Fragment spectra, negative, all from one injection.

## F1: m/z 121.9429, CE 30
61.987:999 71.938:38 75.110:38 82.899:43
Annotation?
Reads as inorganic or metal-containing ion. (p = 0.65). Retention time: 15.0 min.

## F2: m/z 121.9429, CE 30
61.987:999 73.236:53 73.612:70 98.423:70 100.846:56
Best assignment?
Reads as inorganic or metal-containing ion. A better scan would help confirm this. (p = 0.75). Retention time: 14.9 min.

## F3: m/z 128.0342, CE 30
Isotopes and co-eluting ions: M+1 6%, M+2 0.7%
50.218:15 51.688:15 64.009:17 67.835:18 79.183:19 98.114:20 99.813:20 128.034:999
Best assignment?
Best ion formula, uncertain: C5H6NO3-. A better scan would help confirm this. Retention time: 14.8 min.

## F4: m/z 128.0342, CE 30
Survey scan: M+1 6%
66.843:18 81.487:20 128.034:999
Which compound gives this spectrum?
Best ion formula, uncertain: C5H6NO3-. A better scan would help confirm this. Retention time: 14.7 min.

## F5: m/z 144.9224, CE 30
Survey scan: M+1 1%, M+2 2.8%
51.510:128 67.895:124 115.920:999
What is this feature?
Reads as inorganic or metal-containing ion. A better scan would help confirm this. (p = 0.75). Retention time: 14.7 min.

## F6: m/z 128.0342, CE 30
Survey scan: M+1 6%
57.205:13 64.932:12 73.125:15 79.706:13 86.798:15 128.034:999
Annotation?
The ion is C5H6NO3-. A better scan would help confirm this. Retention time: 14.8 min.

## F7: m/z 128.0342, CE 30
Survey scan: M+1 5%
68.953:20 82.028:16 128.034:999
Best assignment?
The ion is C5H6NO3-. A better scan would help confirm this. Retention time: 15.0 min.

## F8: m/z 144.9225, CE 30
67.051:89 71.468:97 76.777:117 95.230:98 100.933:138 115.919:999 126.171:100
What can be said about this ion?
Reads as inorganic or metal-containing ion. A better scan would help confirm this. (p = 0.76). Retention time: 14.9 min.

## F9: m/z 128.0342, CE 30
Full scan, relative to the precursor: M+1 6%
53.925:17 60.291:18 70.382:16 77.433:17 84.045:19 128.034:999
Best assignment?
Best ion formula, uncertain: C5H6NO3-. A better scan would help confirm this. Retention time: 14.7 min.

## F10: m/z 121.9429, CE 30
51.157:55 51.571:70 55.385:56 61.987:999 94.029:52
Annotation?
Reads as inorganic or metal-containing ion. A better scan would help confirm this. (p = 0.77). Retention time: 14.8 min.

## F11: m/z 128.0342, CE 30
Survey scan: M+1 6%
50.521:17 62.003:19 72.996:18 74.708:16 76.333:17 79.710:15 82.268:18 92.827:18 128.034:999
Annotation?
Best ion formula, uncertain: C5H6NO3-. A better scan would help confirm this. Retention time: 14.9 min.

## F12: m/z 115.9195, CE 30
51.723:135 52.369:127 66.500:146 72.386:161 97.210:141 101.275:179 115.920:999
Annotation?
Reads as inorganic or metal-containing ion. A better scan would help confirm this. (p = 0.75). Retention time: 14.7 min.

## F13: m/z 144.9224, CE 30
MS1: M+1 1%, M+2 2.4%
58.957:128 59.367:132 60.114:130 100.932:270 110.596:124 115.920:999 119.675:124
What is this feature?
Reads as inorganic or metal-containing ion. A better scan would help confirm this. (p = 0.75). Retention time: 14.8 min.

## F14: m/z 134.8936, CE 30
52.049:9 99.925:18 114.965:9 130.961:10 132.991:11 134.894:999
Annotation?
Reads as inorganic or metal-containing ion. (p = 0.65). Retention time: 14.9 min.

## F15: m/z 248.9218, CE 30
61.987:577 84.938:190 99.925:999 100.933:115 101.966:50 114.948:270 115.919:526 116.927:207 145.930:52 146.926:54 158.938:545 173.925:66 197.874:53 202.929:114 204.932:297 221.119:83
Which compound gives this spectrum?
Reads as inorganic or metal-containing ion. (p = 0.80). Retention time: 14.7 min.

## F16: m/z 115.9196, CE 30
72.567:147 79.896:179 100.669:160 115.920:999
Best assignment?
Reads as inorganic or metal-containing ion. A better scan would help confirm this. (p = 0.75). Retention time: 14.8 min.

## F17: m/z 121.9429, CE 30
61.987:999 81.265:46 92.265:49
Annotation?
Reads as inorganic or metal-containing ion. A better scan would help confirm this. (p = 0.71). Retention time: 14.7 min.

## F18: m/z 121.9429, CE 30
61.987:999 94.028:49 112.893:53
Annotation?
Reads as inorganic or metal-containing ion. (p = 0.80). Retention time: 14.9 min.

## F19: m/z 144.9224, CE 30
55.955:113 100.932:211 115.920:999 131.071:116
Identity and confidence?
Reads as inorganic or metal-containing ion. (p = 0.65). Retention time: 14.8 min.

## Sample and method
Organism or sample type: Arabidopsis thaliana
Mass spectrometer: Thermo Q Exactive HF hybrid Orbitrap
Material: plant tissue
Method: HILIC amide, negative mode
Project: Arabidopsis Nit1 knockout metabolomics
Repository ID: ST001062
